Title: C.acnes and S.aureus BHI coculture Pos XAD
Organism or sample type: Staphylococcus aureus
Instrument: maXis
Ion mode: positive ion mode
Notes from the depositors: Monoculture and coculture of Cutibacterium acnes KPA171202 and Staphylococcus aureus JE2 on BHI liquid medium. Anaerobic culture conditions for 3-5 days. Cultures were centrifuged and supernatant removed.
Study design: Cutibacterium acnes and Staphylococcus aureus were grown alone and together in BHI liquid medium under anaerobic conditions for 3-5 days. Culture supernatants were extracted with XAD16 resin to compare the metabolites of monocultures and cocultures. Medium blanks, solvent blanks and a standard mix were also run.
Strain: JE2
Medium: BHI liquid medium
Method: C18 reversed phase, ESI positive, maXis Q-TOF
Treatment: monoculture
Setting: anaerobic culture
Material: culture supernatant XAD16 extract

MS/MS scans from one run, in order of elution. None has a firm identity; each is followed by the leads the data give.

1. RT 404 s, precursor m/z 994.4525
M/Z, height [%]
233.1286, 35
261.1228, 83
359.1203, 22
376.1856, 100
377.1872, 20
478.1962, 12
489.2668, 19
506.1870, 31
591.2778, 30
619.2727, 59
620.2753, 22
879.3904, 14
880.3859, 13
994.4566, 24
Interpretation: Tentative composition C47H64N9O15+. Confidence 0.61.
Peak assignments: 994.4566: C47H64N9O15+ precursor; 261.1228: C14H17N2O3+; 233.1286: C13H17N2O2+

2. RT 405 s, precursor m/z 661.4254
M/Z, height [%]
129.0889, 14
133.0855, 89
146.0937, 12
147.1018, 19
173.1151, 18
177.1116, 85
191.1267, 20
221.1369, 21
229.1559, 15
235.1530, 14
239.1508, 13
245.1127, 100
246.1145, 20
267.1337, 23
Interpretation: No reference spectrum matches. No confident formula. Small ions: 147.1018 C7H15O3+.

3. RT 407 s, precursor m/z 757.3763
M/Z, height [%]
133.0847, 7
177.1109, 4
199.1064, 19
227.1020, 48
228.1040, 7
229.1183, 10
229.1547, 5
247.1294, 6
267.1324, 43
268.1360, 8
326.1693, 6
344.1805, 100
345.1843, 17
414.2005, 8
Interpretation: Tentative composition C37H53N6O11+. Confidence 0.78.
Peak assignments: 414.2005: C22H28N3O5+; 344.1805: C15H26N3O6+; 326.1693: C15H24N3O5+; 267.1324: C13H19N2O4+; 229.1547: C11H21N2O3+; 199.1064: C9H15N2O3+

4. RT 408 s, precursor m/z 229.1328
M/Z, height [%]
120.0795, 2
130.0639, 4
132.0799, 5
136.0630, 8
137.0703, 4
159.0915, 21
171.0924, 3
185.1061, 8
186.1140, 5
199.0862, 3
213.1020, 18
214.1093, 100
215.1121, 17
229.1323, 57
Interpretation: Likely Aureusimine B, CC(C)c1ncc(Cc2ccccc2)[nH]c1=O (C14H16N2O, [M+H]+). Class: Diazines. Confidence 0.72.
Peak assignments: 229.1323: C14H17N2O+ precursor; 214.1093: C13H14N2O+•; 213.1020: C13H13N2O+; 185.1061: C12H13N2+; 159.0915: C10H11N2+; 137.0703: C7H9N2O+; 132.0799: C9H10N+
Possible structures for C14H16N2O [M+H]+ (probability): 72% Aureusimine B, CC(C)c1ncc(Cc2ccccc2)[nH]c1=O; 28% other

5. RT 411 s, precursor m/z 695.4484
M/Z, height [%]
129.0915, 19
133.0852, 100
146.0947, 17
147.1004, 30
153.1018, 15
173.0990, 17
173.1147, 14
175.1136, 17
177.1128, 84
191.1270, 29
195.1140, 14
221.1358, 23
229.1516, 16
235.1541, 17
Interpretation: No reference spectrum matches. No confident formula. Small ions: 129.0915 C7H13O2+.

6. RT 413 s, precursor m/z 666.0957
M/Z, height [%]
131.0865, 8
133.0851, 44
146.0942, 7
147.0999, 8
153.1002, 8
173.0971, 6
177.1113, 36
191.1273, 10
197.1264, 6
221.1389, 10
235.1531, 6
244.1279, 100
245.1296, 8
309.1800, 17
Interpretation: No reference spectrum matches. No confident formula.

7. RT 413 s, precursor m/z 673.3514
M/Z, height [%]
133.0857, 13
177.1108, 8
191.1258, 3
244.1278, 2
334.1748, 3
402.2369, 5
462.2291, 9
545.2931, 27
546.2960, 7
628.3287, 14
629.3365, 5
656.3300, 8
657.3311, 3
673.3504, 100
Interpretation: C31H50N6NaO9+; most likely C31H50N6O9 as [M+Na]+. No structure assigned. Confidence 0.75.
Peak assignments: 673.3504: C31H50N6NaO9+ precursor; 629.3365: C30H48N5NaO8+•; 628.3287: C30H47N5NaO8+; 462.2291: C20H33N5NaO6+; 244.1278: C10H18N3O4+; 191.1258: C8H16N4Na+

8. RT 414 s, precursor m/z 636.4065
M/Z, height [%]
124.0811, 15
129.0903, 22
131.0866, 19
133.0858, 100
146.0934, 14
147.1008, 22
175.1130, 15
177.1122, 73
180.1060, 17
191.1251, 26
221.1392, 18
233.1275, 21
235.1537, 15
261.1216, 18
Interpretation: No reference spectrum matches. No confident formula. Small ions: 133.0858 C6H13O3+. Commonly read as 133.0858 (polyethylene glycol unit), though other structures fit.

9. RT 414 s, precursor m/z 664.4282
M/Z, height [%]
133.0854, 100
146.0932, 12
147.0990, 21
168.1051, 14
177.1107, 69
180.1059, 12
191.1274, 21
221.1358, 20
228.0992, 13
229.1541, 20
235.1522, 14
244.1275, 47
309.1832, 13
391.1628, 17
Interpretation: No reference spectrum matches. No confident formula.

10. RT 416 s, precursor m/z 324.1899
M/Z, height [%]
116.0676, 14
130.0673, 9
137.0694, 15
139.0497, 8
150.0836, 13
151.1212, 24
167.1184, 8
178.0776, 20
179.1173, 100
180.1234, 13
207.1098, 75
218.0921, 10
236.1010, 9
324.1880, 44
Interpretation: The ion is C16H26N3O4+. This scan alone may not settle the call.

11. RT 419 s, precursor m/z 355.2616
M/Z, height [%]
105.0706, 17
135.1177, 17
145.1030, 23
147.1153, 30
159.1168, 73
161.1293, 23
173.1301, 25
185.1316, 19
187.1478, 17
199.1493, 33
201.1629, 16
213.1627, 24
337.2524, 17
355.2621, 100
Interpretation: C24H35O2+; most likely C24H38O4 as [M+H-2H2O]+. No structure assigned.

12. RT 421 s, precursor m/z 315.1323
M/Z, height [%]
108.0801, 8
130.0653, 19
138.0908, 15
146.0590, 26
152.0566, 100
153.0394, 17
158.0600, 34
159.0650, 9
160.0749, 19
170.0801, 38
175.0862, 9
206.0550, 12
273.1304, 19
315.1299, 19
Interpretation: C17H19N2O4+; most likely C17H18N2O4 as [M+H]+. No structure assigned. Confidence 0.86.
Peak assignments: 315.1299: C17H19N2O4+ precursor; 175.0862: C10H11N2O+; 170.0801: C8H12NO3+; 160.0749: C10H10NO+; 158.0600: C10H8NO+; 152.0566: C7H8N2O2+•; 146.0590: C9H8NO+; 138.0908: C8H12NO+; 130.0653: C9H8N+; 108.0801: C7H10N+

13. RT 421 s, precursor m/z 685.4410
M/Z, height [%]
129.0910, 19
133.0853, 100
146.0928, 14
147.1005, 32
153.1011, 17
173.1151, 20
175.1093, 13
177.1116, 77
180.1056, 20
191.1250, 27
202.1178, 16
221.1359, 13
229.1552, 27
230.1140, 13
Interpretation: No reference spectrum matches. No confident formula. Small ions: 129.0910 C7H13O2+.

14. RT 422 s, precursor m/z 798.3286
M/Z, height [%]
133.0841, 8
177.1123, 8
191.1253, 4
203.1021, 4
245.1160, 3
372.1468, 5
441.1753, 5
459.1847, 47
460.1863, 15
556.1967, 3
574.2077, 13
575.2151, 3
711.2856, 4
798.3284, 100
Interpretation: C35H49N7NaO13+; most likely C35H49N7O13 as [M+Na]+. No structure assigned. Class: Polypeptides. Another ion of the same compound would help confirm this. Confidence 0.89.
Peak assignments: 798.3284: C35H49N7NaO13+ precursor; 245.1160: C15H17O3+

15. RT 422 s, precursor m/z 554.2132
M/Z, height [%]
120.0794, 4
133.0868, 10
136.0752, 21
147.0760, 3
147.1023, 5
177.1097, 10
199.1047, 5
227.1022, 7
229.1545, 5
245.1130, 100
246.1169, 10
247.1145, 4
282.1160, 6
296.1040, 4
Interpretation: Tentative composition C28H32N3O9+. Confidence 0.74.
Peak assignments: 296.1040: C21H14NO+; 282.1160: C10H20NO8+; 245.1130: C10H17N2O5+; 229.1545: C11H21N2O3+; 227.1022: C10H15N2O4+; 136.0752: C8H10NO+

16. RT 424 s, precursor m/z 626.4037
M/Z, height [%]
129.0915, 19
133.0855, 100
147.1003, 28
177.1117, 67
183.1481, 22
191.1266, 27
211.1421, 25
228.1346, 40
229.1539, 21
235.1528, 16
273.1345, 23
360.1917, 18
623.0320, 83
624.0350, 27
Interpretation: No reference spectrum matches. No confident formula. Small ions: 129.0915 C7H13O2+.

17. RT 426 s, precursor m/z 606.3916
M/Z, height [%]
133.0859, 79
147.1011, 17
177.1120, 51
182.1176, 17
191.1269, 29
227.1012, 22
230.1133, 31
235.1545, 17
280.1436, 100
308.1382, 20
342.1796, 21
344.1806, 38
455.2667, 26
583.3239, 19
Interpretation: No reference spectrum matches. No confident formula. Small ions: 133.0859 C6H13O3+. Commonly read as 133.0859 (polyethylene glycol unit), though other structures fit.

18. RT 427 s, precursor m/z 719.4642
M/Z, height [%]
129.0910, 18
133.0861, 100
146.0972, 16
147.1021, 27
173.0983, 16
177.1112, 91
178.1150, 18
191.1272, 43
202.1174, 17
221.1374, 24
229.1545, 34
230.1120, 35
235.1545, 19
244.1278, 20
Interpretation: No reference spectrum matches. No confident formula. Small ions: 133.0861 C6H13O3+, 129.0910 C7H13O2+. Commonly read as 133.0861 (polyethylene glycol unit), though other structures fit.

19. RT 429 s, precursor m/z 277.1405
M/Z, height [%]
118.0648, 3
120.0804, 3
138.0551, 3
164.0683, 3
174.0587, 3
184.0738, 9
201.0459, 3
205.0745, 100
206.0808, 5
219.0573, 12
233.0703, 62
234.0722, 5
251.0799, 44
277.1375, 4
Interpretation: The ion is C14H22NaO4+. Another ion of the same compound would help confirm this. Some main peaks are unassigned, so the spectrum may be mixed.

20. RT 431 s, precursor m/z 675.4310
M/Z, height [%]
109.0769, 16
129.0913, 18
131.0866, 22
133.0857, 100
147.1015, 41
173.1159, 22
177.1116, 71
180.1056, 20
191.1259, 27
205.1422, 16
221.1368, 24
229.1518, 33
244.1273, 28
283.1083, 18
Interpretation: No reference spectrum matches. No confident formula. Small ions: 147.1015 C7H15O3+, 133.0857 C6H13O3+, 129.0913 C7H13O2+. Commonly read as 133.0857 (polyethylene glycol unit), though other structures fit.

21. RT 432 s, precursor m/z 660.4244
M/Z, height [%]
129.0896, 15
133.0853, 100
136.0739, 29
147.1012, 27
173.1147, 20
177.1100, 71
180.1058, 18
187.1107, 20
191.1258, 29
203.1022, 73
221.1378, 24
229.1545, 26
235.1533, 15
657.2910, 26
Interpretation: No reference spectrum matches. No confident formula. Small ions: 147.1012 C7H15O3+.

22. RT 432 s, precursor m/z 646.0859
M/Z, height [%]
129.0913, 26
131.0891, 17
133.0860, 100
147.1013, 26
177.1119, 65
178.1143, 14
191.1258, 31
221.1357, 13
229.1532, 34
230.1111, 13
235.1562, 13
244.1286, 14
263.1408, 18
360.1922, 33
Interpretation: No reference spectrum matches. No confident formula. Small ions: 147.1013 C7H15O3+, 133.0860 C6H13O3+, 129.0913 C7H13O2+. Commonly read as 133.0860 (polyethylene glycol unit), though other structures fit.

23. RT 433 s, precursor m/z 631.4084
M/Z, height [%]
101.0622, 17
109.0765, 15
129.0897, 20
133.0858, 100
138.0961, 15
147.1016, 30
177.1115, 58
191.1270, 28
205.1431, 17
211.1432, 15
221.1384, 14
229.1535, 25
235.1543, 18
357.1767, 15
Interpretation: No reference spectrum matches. No confident formula. Small ions: 147.1016 C7H15O3+, 133.0858 C6H13O3+, 109.0765 C6H9N2+. Commonly read as 133.0858 (polyethylene glycol unit), though other structures fit.

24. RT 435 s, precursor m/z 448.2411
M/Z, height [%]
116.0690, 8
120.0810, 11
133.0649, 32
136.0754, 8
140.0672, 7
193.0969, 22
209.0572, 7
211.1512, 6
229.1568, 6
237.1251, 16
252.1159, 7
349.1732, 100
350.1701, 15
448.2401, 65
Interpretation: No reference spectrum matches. No confident formula. Small ions: 136.0754 C8H10NO+, 120.0810 C8H10N+.

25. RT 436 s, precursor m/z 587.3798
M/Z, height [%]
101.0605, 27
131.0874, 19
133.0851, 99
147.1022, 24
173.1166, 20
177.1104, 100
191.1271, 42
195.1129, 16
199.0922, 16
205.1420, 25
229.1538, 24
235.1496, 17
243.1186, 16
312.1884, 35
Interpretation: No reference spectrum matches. No confident formula.

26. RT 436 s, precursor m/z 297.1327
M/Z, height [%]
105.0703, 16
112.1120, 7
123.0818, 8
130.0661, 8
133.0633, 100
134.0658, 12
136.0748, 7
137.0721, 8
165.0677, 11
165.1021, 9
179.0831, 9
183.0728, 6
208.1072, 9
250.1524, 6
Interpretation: Tentative composition C15H21O6+. Confidence 0.57.
Peak assignments: 133.0633: C9H9O+; 105.0703: C8H9+

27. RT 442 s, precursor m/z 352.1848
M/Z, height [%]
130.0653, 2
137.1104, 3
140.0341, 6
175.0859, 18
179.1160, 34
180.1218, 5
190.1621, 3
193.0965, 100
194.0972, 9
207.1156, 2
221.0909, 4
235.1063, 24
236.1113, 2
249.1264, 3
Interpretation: Tentative composition C17H26N3O5+. Confidence 0.79.
Peak assignments: 235.1063: C12H15N2O3+; 193.0965: C10H13N2O2+; 175.0859: C10H11N2O+; 140.0341: C6H6NO3+

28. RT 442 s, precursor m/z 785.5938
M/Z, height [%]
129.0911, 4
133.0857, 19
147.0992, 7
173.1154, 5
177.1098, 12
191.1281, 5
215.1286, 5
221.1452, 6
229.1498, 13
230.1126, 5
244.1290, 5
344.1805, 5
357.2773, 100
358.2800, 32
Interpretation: Tentative composition C48H81O8+. Confidence 0.87.
Peak assignments: 357.2773: C24H37O2+; 191.1281: C9H19O4+; 129.0911: C7H13O2+

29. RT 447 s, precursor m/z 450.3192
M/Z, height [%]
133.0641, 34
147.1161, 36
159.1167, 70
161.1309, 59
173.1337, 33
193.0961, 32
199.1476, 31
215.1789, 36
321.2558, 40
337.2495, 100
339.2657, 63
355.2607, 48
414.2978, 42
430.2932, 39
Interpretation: [M+H]+ of C26H43NO5; probably Glycoursodeoxycholic acid, CC(CCC(=O)NCC(=O)O)C1CCC2C3C(O)CC4CC(O)CCC4(C)C3CCC12C or a near isomer. Class: Steroids and steroid derivatives. Confidence 0.82.
Peak assignments: 414.2978: C26H40NO3+; 355.2607: C24H35O2+; 339.2657: C24H35O+; 337.2495: C24H33O+; 321.2558: C24H33+; 215.1789: C16H23+; 199.1476: C15H19+; 161.1309: C12H17+; 159.1167: C12H15+; 147.1161: C11H15+; 133.0641: C9H9O+
